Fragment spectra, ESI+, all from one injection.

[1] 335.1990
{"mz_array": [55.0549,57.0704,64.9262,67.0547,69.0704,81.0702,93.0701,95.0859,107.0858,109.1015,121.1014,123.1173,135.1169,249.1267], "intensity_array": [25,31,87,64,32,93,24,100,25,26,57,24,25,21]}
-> Low-mass fragments fit 135.1169 C10H15+, 123.1173 C9H15+, 109.1015 C8H13+, 107.0858 C8H11+, 95.0859 C7H11+, 93.0701 C7H9+, 81.0702 C6H9+, 69.0704 C5H9+, 67.0547 C5H7+, 57.0704 C4H9+. RT 379 s.

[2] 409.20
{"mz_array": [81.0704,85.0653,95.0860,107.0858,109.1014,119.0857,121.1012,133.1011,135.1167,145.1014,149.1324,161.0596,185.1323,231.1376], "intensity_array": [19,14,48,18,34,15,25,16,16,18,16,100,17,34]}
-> Low-mass fragments fit 149.1324 C11H17+, 145.1014 C11H13+, 135.1167 C10H15+, 119.0857 C9H11+, 109.1014 C8H13+, 107.0858 C8H11+, 95.0860 C7H11+, 85.0653 C5H9O+, 81.0704 C6H9+. RT 374 s.

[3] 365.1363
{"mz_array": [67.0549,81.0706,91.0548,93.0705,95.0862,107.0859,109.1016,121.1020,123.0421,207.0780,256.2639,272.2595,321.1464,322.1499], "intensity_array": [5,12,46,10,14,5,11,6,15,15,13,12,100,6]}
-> Low-mass fragments fit 109.1016 C8H13+, 107.0859 C8H11+, 95.0862 C7H11+, 93.0705 C7H9+, 91.0548 C7H7+. Often a marker: 91.0548 (benzyl or tropylium); isomers are possible. RT 344 s.

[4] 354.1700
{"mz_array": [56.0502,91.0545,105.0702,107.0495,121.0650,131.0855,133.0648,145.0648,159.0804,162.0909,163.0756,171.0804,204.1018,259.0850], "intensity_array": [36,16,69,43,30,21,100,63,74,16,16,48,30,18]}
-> Low-mass fragments fit 131.0855 C10H11+, 121.0650 C8H9O+, 107.0495 C7H7O+, 105.0702 C8H9+, 91.0545 C7H7+. Often a marker: 91.0545 (benzyl or tropylium); isomers are possible. RT 298 s.

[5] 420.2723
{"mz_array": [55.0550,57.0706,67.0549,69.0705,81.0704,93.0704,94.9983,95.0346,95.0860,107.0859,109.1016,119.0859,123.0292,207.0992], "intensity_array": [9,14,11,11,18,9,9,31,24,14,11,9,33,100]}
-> Low-mass fragments fit 119.0859 C9H11+, 109.1016 C8H13+, 107.0859 C8H11+, 95.0860 C7H11+, 93.0704 C7H9+, 81.0704 C6H9+, 69.0705 C5H9+. RT 371 s.

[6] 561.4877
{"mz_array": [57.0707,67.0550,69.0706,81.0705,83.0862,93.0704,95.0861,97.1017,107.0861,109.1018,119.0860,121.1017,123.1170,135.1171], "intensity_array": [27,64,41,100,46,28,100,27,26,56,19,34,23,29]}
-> Low-mass fragments fit 135.1171 C10H15+, 123.1170 C9H15+, 119.0860 C9H11+, 109.1018 C8H13+, 107.0861 C8H11+, 97.1017 C7H13+, 95.0861 C7H11+, 93.0704 C7H9+, 83.0862 C6H11+, 81.0705 C6H9+. RT 368 s.

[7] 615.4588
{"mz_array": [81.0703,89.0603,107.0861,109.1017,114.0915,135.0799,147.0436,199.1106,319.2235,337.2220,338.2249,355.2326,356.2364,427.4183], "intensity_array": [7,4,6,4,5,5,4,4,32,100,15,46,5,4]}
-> Low-mass fragments fit 114.0915 C6H12NO+, 107.0861 C8H11+, 81.0703 C6H9+. RT 377 s.

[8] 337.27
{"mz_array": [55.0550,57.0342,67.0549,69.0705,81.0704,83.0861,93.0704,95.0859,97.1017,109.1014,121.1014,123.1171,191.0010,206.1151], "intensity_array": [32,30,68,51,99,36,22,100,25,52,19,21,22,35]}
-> Low-mass fragments fit 123.1171 C9H15+, 109.1014 C8H13+, 97.1017 C7H13+, 95.0859 C7H11+, 93.0704 C7H9+, 83.0861 C6H11+, 81.0704 C6H9+, 69.0705 C5H9+. RT 344 s.

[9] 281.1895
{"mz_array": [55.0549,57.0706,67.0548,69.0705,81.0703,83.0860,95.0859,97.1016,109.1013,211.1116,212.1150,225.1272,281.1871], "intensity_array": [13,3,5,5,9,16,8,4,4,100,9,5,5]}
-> Low-mass fragments fit 95.0859 C7H11+, 83.0860 C6H11+, 81.0703 C6H9+, 69.0705 C5H9+, 67.0548 C5H7+. RT 356 s.

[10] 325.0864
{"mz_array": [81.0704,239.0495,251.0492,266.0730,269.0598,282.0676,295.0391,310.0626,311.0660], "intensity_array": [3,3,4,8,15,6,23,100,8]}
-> Unknown. RT 271 s.

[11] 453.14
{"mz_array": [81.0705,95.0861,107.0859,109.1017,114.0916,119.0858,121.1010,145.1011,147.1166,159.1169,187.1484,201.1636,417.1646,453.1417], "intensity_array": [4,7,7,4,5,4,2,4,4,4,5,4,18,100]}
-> Low-mass fragments fit 159.1169 C12H15+, 147.1166 C11H15+, 145.1011 C11H13+, 119.0858 C9H11+, 114.0916 C6H12NO+, 109.1017 C8H13+, 107.0859 C8H11+, 95.0861 C7H11+, 81.0705 C6H9+. RT 264 s.

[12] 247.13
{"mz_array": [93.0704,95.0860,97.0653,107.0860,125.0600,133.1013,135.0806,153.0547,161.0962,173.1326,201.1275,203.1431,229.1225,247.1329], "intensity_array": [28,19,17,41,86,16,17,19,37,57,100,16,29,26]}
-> Low-mass fragments fit 153.0547 C8H9O3+, 135.0806 C9H11O+, 125.0600 C7H9O2+, 107.0860 C8H11+, 97.0653 C6H9O+, 95.0860 C7H11+, 93.0704 C7H9+. RT 271 s.

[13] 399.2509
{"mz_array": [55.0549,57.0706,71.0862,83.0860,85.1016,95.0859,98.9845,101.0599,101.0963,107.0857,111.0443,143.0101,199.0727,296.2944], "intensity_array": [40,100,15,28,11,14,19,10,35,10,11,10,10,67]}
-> Low-mass fragments fit 111.0443 C6H7O2+, 107.0857 C8H11+, 101.0963 C6H13O+, 101.0599 C5H9O2+, 95.0859 C7H11+, 85.1016 C6H13+, 83.0860 C6H11+. RT 356 s.

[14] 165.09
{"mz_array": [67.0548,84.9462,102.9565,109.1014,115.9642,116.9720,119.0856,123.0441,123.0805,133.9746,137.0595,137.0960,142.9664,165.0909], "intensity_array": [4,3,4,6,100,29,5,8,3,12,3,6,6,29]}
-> Low-mass fragments fit 137.0960 C9H13O+, 123.0441 C7H7O2+, 109.1014 C8H13+. RT 388 s.

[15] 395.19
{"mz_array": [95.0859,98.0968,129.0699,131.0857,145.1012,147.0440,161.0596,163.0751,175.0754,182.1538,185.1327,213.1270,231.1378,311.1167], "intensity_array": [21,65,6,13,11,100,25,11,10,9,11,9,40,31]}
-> Low-mass fragments fit 145.1012 C11H13+, 131.0857 C10H11+, 129.0699 C10H9+, 98.0968 C6H12N+, 95.0859 C7H11+. RT 323 s.

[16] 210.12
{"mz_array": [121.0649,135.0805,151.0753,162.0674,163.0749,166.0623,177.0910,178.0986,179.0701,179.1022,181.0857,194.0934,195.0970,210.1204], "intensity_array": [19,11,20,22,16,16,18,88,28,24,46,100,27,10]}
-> The ion is C12H17O3+. The selected precursor is its M+1 isotope peak. Estimated probability 0.98. RT 270 s.

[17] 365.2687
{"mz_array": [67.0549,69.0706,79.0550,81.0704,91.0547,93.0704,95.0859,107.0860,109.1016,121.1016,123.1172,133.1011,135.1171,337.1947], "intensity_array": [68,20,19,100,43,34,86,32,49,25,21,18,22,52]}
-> Low-mass fragments fit 135.1171 C10H15+, 123.1172 C9H15+, 109.1016 C8H13+, 107.0860 C8H11+, 95.0859 C7H11+, 93.0704 C7H9+, 91.0547 C7H7+, 81.0704 C6H9+. Often a marker: 91.0547 (benzyl or tropylium); isomers are possible. RT 352 s.

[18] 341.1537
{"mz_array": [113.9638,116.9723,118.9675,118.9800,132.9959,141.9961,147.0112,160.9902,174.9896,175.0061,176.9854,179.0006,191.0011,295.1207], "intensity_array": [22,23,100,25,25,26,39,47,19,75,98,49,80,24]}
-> Unknown. RT 373 s.

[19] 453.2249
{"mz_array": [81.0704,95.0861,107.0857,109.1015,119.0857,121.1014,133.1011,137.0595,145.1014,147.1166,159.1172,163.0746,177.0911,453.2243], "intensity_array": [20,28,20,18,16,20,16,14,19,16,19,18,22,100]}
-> Low-mass fragments fit 159.1172 C12H15+, 147.1166 C11H15+, 145.1014 C11H13+, 119.0857 C9H11+, 109.1015 C8H13+, 107.0857 C8H11+, 95.0861 C7H11+, 81.0704 C6H9+. RT 330 s.

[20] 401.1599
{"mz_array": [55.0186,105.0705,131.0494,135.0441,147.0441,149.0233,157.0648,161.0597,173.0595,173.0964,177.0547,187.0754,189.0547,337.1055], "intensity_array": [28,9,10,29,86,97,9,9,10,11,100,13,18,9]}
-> Low-mass fragments fit 105.0705 C8H9+. RT 313 s.

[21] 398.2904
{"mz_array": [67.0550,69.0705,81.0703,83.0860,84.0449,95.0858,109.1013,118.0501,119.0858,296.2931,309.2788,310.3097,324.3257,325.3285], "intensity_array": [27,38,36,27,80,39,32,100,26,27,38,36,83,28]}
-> Low-mass fragments fit 119.0858 C9H11+, 118.0501 C4H8NO3+, 109.1013 C8H13+, 95.0858 C7H11+, 84.0449 C4H6NO+, 83.0860 C6H11+, 81.0703 C6H9+, 69.0705 C5H9+. Often a marker: 84.0449 (glutamate or glutamine fragment); isomers are possible. RT 370 s.

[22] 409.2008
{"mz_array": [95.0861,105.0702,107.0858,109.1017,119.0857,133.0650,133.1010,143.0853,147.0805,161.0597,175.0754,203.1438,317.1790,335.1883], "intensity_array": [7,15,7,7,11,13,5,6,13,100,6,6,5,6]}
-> Low-mass fragments fit 143.0853 C11H11+, 119.0857 C9H11+, 109.1017 C8H13+, 107.0858 C8H11+, 105.0702 C8H9+, 95.0861 C7H11+. RT 320 s.

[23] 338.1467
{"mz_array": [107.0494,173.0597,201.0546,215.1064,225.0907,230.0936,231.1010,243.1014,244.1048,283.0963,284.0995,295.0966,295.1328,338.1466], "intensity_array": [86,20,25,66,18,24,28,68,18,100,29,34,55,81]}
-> The ion is C21H21O4+. The selected precursor is its M+1 isotope peak. Estimated probability 0.94. RT 319 s.

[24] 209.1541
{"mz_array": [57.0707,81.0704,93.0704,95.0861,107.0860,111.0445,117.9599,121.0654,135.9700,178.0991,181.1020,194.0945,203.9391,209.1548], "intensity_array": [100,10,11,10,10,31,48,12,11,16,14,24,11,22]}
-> Low-mass fragments fit 121.0654 C8H9O+, 111.0445 C6H7O2+, 107.0860 C8H11+, 95.0861 C7H11+, 93.0704 C7H9+, 81.0704 C6H9+. RT 296 s.

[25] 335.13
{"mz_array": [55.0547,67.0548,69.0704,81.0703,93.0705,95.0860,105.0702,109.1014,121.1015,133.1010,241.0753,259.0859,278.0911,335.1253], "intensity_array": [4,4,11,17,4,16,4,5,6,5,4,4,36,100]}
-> Low-mass fragments fit 109.1014 C8H13+, 105.0702 C8H9+, 95.0860 C7H11+, 93.0705 C7H9+, 81.0703 C6H9+, 69.0704 C5H9+, 67.0548 C5H7+, 55.0547 C4H7+. RT 298 s.

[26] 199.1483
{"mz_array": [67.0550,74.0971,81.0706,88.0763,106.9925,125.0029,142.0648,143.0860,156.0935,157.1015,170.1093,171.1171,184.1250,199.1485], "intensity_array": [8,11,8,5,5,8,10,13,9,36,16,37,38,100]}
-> Low-mass fragments fit 171.1171 C13H15+, 157.1015 C12H13+, 143.0860 C11H11+. RT 342 s.

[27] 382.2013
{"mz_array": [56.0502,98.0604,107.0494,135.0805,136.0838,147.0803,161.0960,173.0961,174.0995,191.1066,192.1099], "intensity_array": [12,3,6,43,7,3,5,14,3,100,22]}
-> Low-mass fragments fit 135.0805 C9H11O+, 107.0494 C7H7O+. RT 317 s.

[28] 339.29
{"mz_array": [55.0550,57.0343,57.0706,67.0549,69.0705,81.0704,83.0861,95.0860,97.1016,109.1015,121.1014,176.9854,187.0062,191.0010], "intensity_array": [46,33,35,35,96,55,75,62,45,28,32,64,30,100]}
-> Low-mass fragments fit 109.1015 C8H13+, 97.1016 C7H13+, 95.0860 C7H11+, 83.0861 C6H11+, 81.0704 C6H9+, 69.0705 C5H9+. RT 367 s.

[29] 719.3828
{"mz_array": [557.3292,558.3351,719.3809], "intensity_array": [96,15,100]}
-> No annotation. RT 280 s.

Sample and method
Source: Euphorbiaceae
Instrument: Q-Exactive Plus
Preparation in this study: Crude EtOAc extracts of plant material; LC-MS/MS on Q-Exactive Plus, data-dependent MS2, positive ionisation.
Material: plant crude extract
Method: Q-Exactive Plus, ddMS2, positive mode
Setting: New Caledonia
Extract: ethyl acetate
Project: New Caledonian Euphorbiaceae part2
MassIVE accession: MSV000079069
